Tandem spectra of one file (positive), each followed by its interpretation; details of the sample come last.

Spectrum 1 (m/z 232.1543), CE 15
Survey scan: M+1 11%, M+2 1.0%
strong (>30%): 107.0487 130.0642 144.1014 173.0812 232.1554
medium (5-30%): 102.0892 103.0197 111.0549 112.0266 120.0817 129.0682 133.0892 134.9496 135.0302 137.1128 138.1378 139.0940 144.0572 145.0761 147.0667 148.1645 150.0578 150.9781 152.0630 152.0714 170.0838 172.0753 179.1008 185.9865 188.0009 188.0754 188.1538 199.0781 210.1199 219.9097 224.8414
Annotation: Ion formula probably C11H22NO4+. Retention 116 s.

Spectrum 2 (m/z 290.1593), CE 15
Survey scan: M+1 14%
strong (>30%): 111.0444 [C6H7O2+] 290.1608 [C13H24NO6+ (precursor)]
medium (5-30%): 101.0602 [C5H9O2+] 107.0503 [C7H7O+] 110.0735 110.0786 112.0474 112.9910 116.0713 [C5H10NO2+] 121.0279 [C7H5O2+] 126.9670 128.0020 128.0634 129.0533 139.0403 [C7H7O3+] 142.0664 [C10H8N+] 143.0353 [C6H7O4+] 144.1010 [C7H14NO2+] 151.8932 152.0741 157.0324 161.0121 163.0401 173.0614 185.0607 185.0716 189.9748 192.0742 204.1406 207.1147 227.0735 244.1154 244.1951 245.0466 249.0774 276.0057
Annotation: Ion formula probably C13H24NO6+. This scan alone may not settle the call. Retention 111 s.

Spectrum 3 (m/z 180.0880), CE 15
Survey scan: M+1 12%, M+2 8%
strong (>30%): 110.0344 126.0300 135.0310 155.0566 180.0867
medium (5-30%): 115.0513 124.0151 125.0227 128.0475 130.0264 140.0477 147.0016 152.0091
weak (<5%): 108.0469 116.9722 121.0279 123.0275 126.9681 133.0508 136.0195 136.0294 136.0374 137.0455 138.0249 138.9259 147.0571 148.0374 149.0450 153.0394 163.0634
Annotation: The ion is C7H10N5O+. This scan alone may not settle the call. Much of the strong signal is not assigned to this ion. Retention 98 s.

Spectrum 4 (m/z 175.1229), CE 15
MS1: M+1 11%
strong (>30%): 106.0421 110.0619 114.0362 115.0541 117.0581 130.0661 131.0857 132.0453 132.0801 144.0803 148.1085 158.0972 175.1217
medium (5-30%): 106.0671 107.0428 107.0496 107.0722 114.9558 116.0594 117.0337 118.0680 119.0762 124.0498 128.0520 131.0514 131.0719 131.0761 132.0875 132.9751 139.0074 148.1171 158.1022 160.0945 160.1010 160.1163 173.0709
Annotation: Ion formula probably C11H15N2+. Much of the strong signal is not assigned to this ion. Retention 118 s.

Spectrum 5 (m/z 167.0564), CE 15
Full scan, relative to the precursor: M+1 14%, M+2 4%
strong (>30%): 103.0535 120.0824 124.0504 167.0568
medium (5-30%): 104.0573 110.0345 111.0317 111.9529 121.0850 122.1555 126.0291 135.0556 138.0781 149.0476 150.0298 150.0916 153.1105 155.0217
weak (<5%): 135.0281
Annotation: C6H7N4O2+; most likely C6H6N4O2 as [M+H]+. No structure assigned. Retention 100 s.

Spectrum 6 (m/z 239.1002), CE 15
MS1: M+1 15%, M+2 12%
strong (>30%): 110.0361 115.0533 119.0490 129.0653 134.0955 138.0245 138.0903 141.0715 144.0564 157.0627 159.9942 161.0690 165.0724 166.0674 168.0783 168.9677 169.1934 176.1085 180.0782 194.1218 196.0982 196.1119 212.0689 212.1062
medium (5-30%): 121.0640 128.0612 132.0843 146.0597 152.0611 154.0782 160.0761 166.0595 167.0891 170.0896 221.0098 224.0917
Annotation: Formula: undetermined. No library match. Retention 109 s.

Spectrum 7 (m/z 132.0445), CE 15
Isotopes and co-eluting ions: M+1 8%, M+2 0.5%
strong (>30%): 104.0495 [C7H6N+ (CO lost)] 132.0439 [C8H6NO+ (precursor)]
medium (5-30%): 102.0324 105.0333 [C7H5O+ (HCN lost)] 105.0488 108.0461 117.0558 118.0613 119.0371
weak (<5%): 115.0564 116.0694
Annotation: C8H6NO+; most likely C8H5NO as [M+H]+. No structure assigned. This scan alone may not settle the call. Retention 120 s.

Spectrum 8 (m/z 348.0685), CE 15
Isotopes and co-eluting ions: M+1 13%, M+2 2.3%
strong (>30%): 132.0449 [C8H6NO+] 172.0369 [C8H7NNaO2+] 348.0709 [C14H15NNaO8+ (precursor)]
medium (5-30%): 104.0478 [C5H7NNa+] 146.0615 [C9H8NO+] 173.0402 199.0202 [C6H8NaO6+]
weak (<5%): 113.0316 127.0879 130.0174 132.9940 141.1378 143.0834 144.0814 148.0651 156.0806 168.1870 169.1339 170.0609 171.9851 172.1900 174.0563 198.0555 215.7515 216.0665 217.0357 224.0961 228.0175 255.2884 259.9220 271.2601 272.0473 285.0816 299.3431 304.1419 323.8626
Annotation: C14H15NNaO8+; most likely C14H15NO8 as [M+Na]+. No structure assigned. Retention 119 s.
Ranked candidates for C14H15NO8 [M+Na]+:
0.05 Dihyroxy-1H-indole glucuronide I, O=C(O)C1OC(Oc2cc3[nH]ccc3cc2O)C(O)C(O)C1O
0.05 O=C(O)C1OC(OC2C=NOc3ccccc32)C(O)C(O)C1O (in silico)
0.90 not listed

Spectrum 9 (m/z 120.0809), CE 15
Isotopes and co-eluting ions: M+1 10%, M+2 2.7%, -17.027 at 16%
strong (>30%): 103.0549 [C8H7+ (NH3 lost)]
medium (5-30%): 118.0672 120.0788
Annotation: The ion is C8H10N+. This scan alone may not settle the call. Retention 106 s.

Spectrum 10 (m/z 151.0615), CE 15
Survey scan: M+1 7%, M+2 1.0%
strong (>30%): 110.0338 [C4H4N3O+ (C2H3N lost)] 151.0613 [C6H7N4O+ (precursor)]
medium (5-30%): 111.0379 135.0293 [C5H3N4O+ (CH4 lost)]
weak (<5%): 100.1194 102.9780 106.0677 108.0456 109.0538 109.0944 111.0297 112.0516 [C4H6N3O+ (C2HN lost)] 113.9623 119.0333 120.0021 122.0591 124.0481 126.0444 133.0482 135.0345 135.0527 143.1635 147.8178 149.0810
Annotation: The ion is C6H7N4O+. This scan alone may not settle the call. Retention 107 s.

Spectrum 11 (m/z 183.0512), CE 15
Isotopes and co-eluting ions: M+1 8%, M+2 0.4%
strong (>30%): 126.0298 [C4H4N3O2+ (C2H3NO lost)] 152.0079 155.0556 [C5H7N4O2+ (CO lost)] 183.0512 [C6H7N4O3+ (precursor)]
medium (5-30%): 100.0368 105.0049 116.0480 120.0824 122.9229 123.0641 124.0147 [C4H2N3O2+ (C2H5NO lost)] 124.0399 124.0782 126.0333 128.0445 [C4H6N3O2+ (C2HNO lost)] 128.8714 134.8871 138.0305 [C5H4N3O2+ (CH3NO lost)] 140.0439 142.0750 144.1405 148.0431 152.0141 153.0158 157.0227 157.0612 165.8680 167.0443
Annotation: Tentatively 1-methyluric acid, Cn1c(=O)[nH]c2[nH]c(=O)[nH]c2c1=O (C6H6N4O3, [M+H]+). Retention 99 s.
Ranked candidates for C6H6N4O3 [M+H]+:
0.60 1-methyluric acid, Cn1c(=O)[nH]c2[nH]c(=O)[nH]c2c1=O
0.08 2-methoxy-7,9-dihydro-1H-purine-6,8-dione, COc1nc2[nH]c(=O)[nH]c2c(=O)[nH]1
0.06 CN1C(=O)NC2NC(=O)N=C2C1=O
0.26 not listed

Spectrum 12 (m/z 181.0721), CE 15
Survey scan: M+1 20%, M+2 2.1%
strong (>30%): 108.0555 [C5H6N3+ (C2H3NO2 lost)] 110.0709 [C5H8N3+ (C2HNO2 lost)] 122.0584 135.0690 137.0816 [C6H9N4+ (CO2 lost)] 138.0652 [C6H8N3O+ (HNCO lost)] 163.0615 [C7H7N4O+ (H2O lost)] 181.0719 [C7H9N4O2+ (precursor)]
medium (5-30%): 108.0518 110.0350 [C4H4N3O+ (C3H5NO lost)] 111.0413 112.0775 113.0374 120.0442 123.0549 [C6H7N2O+ (CH2N2O lost)] 125.0700 [C6H9N2O+ (CN2O lost)] 129.0675 134.0341 [C6H4N3O+ (CH5NO lost)] 134.0984 135.0312 [C5H3N4O+ (C2H6O lost)] 135.0658 [C6H7N4+ (CH2O2 lost)] 136.0326 136.0361 136.0752 138.1198 138.8322 140.9845 148.0057 148.0390 149.0383 153.1022 161.0553 164.0474 164.0651 165.0673 170.0780
Annotation: Tentatively Theobromine, Cn1cnc2c1c(=O)[nH]c(=O)n2C (C7H8N4O2, [M+H]+). Retention 111 s.
Ranked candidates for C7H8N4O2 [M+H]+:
0.61 Theobromine, Cn1cnc2c1c(=O)[nH]c(=O)n2C
0.39 not listed

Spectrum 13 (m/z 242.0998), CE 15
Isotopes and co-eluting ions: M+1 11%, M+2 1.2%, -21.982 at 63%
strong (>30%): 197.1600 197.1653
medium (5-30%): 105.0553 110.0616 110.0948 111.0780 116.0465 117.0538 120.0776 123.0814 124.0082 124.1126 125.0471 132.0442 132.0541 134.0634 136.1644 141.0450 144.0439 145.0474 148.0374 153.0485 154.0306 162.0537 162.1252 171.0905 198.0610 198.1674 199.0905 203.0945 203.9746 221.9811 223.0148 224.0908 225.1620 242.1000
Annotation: The ion is C9H17NNaO5+. Another ion of the same compound would help confirm this. Much of the strong signal is not assigned to this ion. Retention 113 s.

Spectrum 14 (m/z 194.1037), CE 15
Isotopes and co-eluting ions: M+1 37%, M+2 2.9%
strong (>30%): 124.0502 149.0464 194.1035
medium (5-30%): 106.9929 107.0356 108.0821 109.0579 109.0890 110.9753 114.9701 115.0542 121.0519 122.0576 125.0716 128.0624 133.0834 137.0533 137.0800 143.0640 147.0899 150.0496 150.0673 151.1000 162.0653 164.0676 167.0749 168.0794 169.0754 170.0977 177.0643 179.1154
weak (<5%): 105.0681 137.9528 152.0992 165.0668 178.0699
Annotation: Mass differences fit C2H7N to 149.0464. Formula: undetermined. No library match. Retention 108 s.

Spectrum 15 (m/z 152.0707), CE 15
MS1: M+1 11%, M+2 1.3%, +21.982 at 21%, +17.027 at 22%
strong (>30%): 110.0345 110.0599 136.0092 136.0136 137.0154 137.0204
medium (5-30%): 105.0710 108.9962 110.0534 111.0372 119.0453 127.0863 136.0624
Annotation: The ion is C8H10NO2+. Much of the strong signal is not assigned to this ion. Retention 103 s.

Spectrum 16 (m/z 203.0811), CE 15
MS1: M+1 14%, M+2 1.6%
strong (>30%): 130.0645 [C9H8N+ (C2H3NO2 lost)] 157.0759 [C10H9N2+ (CH2O2 lost)]
medium (5-30%): 103.0527 104.0508 [C7H6N+ (C4H5NO2 lost)] 128.0510 [C9H6N+ (C2H5NO2 lost)] 131.0699 158.0813
weak (<5%): 113.9628 114.9556 120.9522 121.9495 134.0635 137.0477 156.0698 158.0615 [C10H8NO+ (CH3NO lost)] 158.0750 159.0942 179.9845
Annotation: C11H11N2O2+; most likely C11H10N2O2 as [M+H]+. No structure assigned. This scan alone may not settle the call. Retention 97 s.

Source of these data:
Instrument: Waters SYNAPT G2-S
